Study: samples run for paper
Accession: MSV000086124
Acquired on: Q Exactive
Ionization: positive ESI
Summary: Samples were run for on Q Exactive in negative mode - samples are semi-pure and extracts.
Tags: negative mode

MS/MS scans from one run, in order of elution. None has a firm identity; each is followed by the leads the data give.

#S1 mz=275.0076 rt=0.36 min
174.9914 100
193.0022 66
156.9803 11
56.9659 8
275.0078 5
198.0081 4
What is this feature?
Likely metal adduct ion.

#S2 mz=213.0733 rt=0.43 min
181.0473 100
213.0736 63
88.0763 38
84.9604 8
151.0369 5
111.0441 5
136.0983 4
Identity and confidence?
Mass differences fit CH4O to 181.0473. Candidate ion formulas, none certain: C6H17N2O2S2+ (72% of fragment height).

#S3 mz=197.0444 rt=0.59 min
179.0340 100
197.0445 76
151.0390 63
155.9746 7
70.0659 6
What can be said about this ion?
Likely formula C9H8O5 ([M+H]+, ion C9H9O5+).
Peak assignments: 197.0445 C9H9O5+ (precursor) | 179.0340 C9H7O4+ (H2O lost) | 151.0390 C8H7O3+ (CH2O2 lost)

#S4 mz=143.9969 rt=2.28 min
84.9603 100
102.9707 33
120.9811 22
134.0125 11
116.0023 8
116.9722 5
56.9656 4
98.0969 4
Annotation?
Probably not a sample metabolite as such: calcium adduct ion, CaC4H5N2Na+.

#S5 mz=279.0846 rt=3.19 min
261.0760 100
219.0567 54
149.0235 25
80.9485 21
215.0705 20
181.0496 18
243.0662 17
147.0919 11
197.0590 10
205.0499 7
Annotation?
Mass differences fit H2O to 261.0760. Small ions: 147.0919 C9H11N2+.

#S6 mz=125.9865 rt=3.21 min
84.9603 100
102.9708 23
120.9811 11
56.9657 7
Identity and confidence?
Probably not a sample metabolite as such: calcium adduct ion, CaC3H4NO2+.

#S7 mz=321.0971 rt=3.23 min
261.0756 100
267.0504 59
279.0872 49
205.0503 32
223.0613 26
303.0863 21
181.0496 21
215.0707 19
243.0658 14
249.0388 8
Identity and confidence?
[M+H]+ of C16H16O7; best candidate, uncertain: Epicoccalone, CC(=O)C(C)C(=O)c1cc2c(CO)c(C)c(O)c(O)c2oc1=O.
Structure candidates for C16H16O7 [M+H]+, most likely first: Epicoccalone, CC(=O)C(C)C(=O)c1cc2c(CO)c(C)c(O)c(O)c2oc1=O: 68% | CC(=O)Oc1cc(O)c2c(c1)OC1C(C2)OC2(C)OC(=O)CC12: 5% | none of these: 27%
Peak assignments: 303.0863 C16H15O6+ (H2O lost) | 279.0872 C14H15O6+ (C2H2O lost) | 267.0504 C12H11O7+ (C4H6 lost) | 261.0756 C14H13O5+ (C2H4O2 lost) | 243.0658 C14H11O4+ (C2H6O3 lost) | 223.0613 C11H11O5+ (C5H6O2 lost) | 215.0707 C13H11O3+ (C3H6O4 lost) | 205.0503 C11H9O4+ (C5H8O3 lost) | 181.0496 C9H9O4+ (C7H8O3 lost)

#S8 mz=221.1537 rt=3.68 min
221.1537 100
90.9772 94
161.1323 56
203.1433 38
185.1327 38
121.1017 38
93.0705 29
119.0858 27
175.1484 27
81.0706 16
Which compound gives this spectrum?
The ion is C14H21O2+.
Peak assignments: 221.1537 C14H21O2+ (precursor) | 203.1433 C14H19O+ (H2O lost) | 185.1327 C14H17+ (2 H2O lost) | 175.1484 C13H19+ (CH2O2 lost) | 161.1323 C12H17+ (C2H4O2 lost) | 121.1017 C9H13+ (C5H8O2 lost) | 119.0858 C9H11+ (C5H10O2 lost) | 93.0705 C7H9+ (C7H12O2 lost) | 81.0706 C6H9+ (C8H12O2 lost)

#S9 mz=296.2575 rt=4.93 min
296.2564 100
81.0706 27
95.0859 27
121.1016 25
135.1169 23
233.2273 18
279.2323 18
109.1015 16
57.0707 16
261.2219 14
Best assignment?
Mass differences fit NH3 to 279.2323, H2O + NH3 to 261.2219. Candidate ion formulas, none certain: C18H34NO2+ (100% of fragment height). Under C18H34NO2+: fragment formulas: 279.2323 C18H31O2+, 261.2219 C18H29O+, 233.2273 C17H29+, 135.1169 C10H15+, 121.1016 C9H13+, 109.1015 C8H13+, 95.0859 C7H11+, 81.0706 C6H9+, 57.0707 C4H9+.

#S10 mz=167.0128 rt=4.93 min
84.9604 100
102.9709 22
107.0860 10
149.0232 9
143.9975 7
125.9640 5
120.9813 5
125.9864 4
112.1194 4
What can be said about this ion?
Likely inorganic or metal-containing ion. This scan alone may not settle the call.

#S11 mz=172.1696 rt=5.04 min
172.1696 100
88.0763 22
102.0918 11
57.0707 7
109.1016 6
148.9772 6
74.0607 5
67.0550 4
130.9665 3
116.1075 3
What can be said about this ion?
[M+H]+ of C10H21NO, probably Decanamide, CCCCCCCCCC(N)=O. Likely class: Fatty Acyls.
Structure candidates for C10H21NO [M+H]+, most likely first: Decanamide, CCCCCCCCCC(N)=O: 71% | none of these: 29%
Peak assignments: 172.1696 C10H22NO+ (precursor) | 116.1075 C6H14NO+ (piece *CCCCCC(N)=O) | 109.1016 C8H13+ (C2H9NO lost) | 102.0918 C5H12NO+ (piece *CCCCC(N)=O) | 88.0763 C4H10NO+ (piece *CCCC(N)=O) | 74.0607 C3H8NO+ (C7H14 lost) | 67.0550 C5H7+ (C5H15NO lost) | 57.0707 C4H9+ (piece *CCCC)

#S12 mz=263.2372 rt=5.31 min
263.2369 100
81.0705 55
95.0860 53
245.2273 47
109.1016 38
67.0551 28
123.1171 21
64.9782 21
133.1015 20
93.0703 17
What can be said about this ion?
The ion is C18H31O+. Likely class: Fatty Acyls.
Peak assignments: 263.2369 C18H31O+ (precursor) | 245.2273 C18H29+ (H2O lost) | 133.1015 C10H13+ (C8H18O lost) | 123.1171 C9H15+ (C9H16O lost) | 109.1016 C8H13+ (C10H18O lost) | 95.0860 C7H11+ (C11H20O lost) | 93.0703 C7H9+ (C11H22O lost) | 81.0705 C6H9+ (C12H22O lost) | 67.0551 C5H7+ (C13H24O lost)

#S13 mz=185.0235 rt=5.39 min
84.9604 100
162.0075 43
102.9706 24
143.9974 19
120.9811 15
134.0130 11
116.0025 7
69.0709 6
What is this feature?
Probably not a sample metabolite as such: calcium adduct ion, CaC5H9N2O3+.

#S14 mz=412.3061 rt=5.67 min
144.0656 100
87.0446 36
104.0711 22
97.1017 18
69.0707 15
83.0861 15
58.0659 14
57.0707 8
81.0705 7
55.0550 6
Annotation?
Likely formula C23H41NO5 ([M+H]+, ion C23H42NO5+).
Peak assignments: 144.0656 C6H10NO3+ | 104.0711 C4H10NO2+ | 97.1017 C7H13+ | 87.0446 C4H7O2+ | 83.0861 C6H11+ | 81.0705 C6H9+ | 69.0707 C5H9+ | 58.0659 C3H8N+ | 57.0707 C4H9+ | 55.0550 C4H7+

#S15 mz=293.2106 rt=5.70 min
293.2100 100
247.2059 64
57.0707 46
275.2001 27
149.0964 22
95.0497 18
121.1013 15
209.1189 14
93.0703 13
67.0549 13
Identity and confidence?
Mass differences fit H2O to 275.2001, CH2O2 to 247.2059. Small ions: 149.0964 C10H13O+, 121.1013 C9H13+, 95.0497 C6H7O+, 93.0703 C7H9+, 67.0549 C5H7+, 57.0707 C4H9+.

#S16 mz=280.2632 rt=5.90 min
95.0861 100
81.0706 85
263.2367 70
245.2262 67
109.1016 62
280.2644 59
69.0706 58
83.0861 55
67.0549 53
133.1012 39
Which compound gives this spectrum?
The ion is C18H34NO+. Likely class: Fatty Acyls.
Peak assignments: 280.2644 C18H34NO+ (precursor) | 263.2367 C18H31O+ (NH3 lost) | 245.2262 C18H29+ (H2O + NH3 lost) | 133.1012 C10H13+ (C8H21NO lost) | 109.1016 C8H13+ (C10H21NO lost) | 95.0861 C7H11+ (C11H23NO lost) | 83.0861 C6H11+ (C12H23NO lost) | 81.0706 C6H9+ (C12H25NO lost) | 69.0706 C5H9+ | 67.0549 C5H7+

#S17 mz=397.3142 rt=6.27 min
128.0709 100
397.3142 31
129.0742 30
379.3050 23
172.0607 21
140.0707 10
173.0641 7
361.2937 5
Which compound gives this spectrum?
Mass differences fit H2O to 379.3050. Small ions: 128.0709 C6H10NO2+.

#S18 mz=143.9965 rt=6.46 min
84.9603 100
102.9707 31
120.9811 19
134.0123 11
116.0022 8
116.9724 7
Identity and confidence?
Probably not a sample metabolite as such: calcium adduct ion, CaC4H5N2Na+.

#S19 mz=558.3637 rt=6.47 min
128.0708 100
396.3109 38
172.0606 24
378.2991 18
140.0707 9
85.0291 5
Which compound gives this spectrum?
Tentatively Epicoccamide, CC(CCCCCCCCCCCCCCOC1OC(CO)C(O)C(O)C1O)C(O)=C1C(=O)C(C)N(C)C1=O or a related isomer (C29H51NO9, [M+H]+). Likely class: Fatty Acyls.
Structure candidates for C29H51NO9 [M+H]+, most likely first: Epicoccamide, CC(CCCCCCCCCCCCCCOC1OC(CO)C(O)C(O)C1O)C(O)=C1C(=O)C(C)N(C)C1=O: 61% | none of these: 39%
Peak assignments: 396.3109 C23H42NO4+ (C6H10O5 lost) | 172.0606 C7H10NO4+ | 140.0707 C7H10NO2+ | 128.0708 C6H10NO2+ | 85.0291 C4H5O2+

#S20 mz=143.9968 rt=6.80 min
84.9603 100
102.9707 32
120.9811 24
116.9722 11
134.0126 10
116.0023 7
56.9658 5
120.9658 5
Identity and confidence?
Likely inorganic or metal-containing ion.

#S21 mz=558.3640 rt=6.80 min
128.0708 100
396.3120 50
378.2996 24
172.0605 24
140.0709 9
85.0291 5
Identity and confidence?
Tentatively Epicoccamide, CC(CCCCCCCCCCCCCCOC1OC(CO)C(O)C(O)C1O)C(O)=C1C(=O)C(C)N(C)C1=O or a related isomer (C29H51NO9, [M+H]+). Likely class: Fatty Acyls.
Structure candidates for C29H51NO9 [M+H]+, most likely first: Epicoccamide, CC(CCCCCCCCCCCCCCOC1OC(CO)C(O)C(O)C1O)C(O)=C1C(=O)C(C)N(C)C1=O: 61% | none of these: 39%
Peak assignments: 396.3120 C23H42NO4+ (C6H10O5 lost) | 172.0605 C7H10NO4+ | 140.0709 C7H10NO2+ | 128.0708 C6H10NO2+ | 85.0291 C4H5O2+

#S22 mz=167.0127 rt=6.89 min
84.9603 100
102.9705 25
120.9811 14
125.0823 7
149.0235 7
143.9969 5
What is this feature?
Likely inorganic or metal-containing ion.

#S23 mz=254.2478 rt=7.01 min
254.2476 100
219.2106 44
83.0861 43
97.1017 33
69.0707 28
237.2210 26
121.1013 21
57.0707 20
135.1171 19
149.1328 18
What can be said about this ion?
Likely formula C16H31NO ([M+H]+, ion C16H32NO+).
Peak assignments: 254.2476 C16H32NO+ (precursor) | 219.2106 C16H27+ (H2O + NH3 lost) | 135.1171 C10H15+ (C6H17NO lost) | 121.1013 C9H13+ (C7H19NO lost) | 97.1017 C7H13+ (C9H19NO lost) | 83.0861 C6H11+ (C10H21NO lost) | 69.0707 C5H9+ (C11H23NO lost) | 57.0707 C4H9+ (C12H23NO lost)

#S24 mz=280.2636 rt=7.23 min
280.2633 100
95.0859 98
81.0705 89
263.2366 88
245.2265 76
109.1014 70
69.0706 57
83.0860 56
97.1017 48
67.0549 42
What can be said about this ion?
The ion is C18H34NO+. Likely class: Fatty Acyls.
Peak assignments: 280.2633 C18H34NO+ (precursor) | 245.2265 C18H29+ (H2O + NH3 lost) | 109.1014 C8H13+ (C10H21NO lost) | 97.1017 C7H13+ (C11H21NO lost) | 95.0859 C7H11+ (C11H23NO lost) | 83.0860 C6H11+ (C12H23NO lost) | 81.0705 C6H9+ (C12H25NO lost) | 69.0706 C5H9+ | 67.0549 C5H7+

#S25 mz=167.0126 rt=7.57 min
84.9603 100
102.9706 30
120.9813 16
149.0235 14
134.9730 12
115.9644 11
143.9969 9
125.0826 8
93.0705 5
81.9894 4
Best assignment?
Likely inorganic or metal-containing ion.

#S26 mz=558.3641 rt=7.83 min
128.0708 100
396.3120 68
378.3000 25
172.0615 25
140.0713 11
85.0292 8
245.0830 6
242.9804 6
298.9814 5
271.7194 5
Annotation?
Tentatively Epicoccamide, CC(CCCCCCCCCCCCCCOC1OC(CO)C(O)C(O)C1O)C(O)=C1C(=O)C(C)N(C)C1=O or a related isomer (C29H51NO9, [M+H]+).
Structure candidates for C29H51NO9 [M+H]+, most likely first: Epicoccamide, CC(CCCCCCCCCCCCCCOC1OC(CO)C(O)C(O)C1O)C(O)=C1C(=O)C(C)N(C)C1=O: 60% | none of these: 40%
Peak assignments: 396.3120 C23H42NO4+ (C6H10O5 lost) | 378.3000 C23H40NO3+ (C6H12O6 lost) | 172.0615 C7H10NO4+ | 140.0713 C7H10NO2+ | 128.0708 C6H10NO2+ | 85.0292 C4H5O2+

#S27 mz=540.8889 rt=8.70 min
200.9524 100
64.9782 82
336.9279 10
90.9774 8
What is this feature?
Likely inorganic or metal-containing ion.

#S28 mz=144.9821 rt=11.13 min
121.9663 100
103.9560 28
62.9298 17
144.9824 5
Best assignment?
Likely inorganic or metal-containing ion.

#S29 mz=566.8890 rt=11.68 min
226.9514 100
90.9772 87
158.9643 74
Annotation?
Likely inorganic or metal-containing ion.

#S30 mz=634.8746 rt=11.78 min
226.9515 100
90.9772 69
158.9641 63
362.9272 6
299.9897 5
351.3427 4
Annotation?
Likely inorganic or metal-containing ion.

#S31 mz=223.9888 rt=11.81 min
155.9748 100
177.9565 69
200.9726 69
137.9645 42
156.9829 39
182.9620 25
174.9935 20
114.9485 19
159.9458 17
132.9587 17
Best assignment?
Likely inorganic or metal-containing ion.

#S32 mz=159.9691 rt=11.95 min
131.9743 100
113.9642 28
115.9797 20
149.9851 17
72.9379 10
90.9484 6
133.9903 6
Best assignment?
Likely inorganic or metal-containing ion.

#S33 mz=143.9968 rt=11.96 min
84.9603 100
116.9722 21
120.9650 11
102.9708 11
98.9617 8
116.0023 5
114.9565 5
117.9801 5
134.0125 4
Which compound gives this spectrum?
Likely inorganic or metal-containing ion.

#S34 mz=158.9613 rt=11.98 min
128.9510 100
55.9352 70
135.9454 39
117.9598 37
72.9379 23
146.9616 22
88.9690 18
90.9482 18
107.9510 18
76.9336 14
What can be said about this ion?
Likely inorganic or metal-containing ion.

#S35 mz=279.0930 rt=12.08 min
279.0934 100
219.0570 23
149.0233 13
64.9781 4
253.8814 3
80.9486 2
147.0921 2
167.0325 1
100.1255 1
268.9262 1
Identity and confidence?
Tentative composition C18H16OP+. This scan alone may not settle the call.
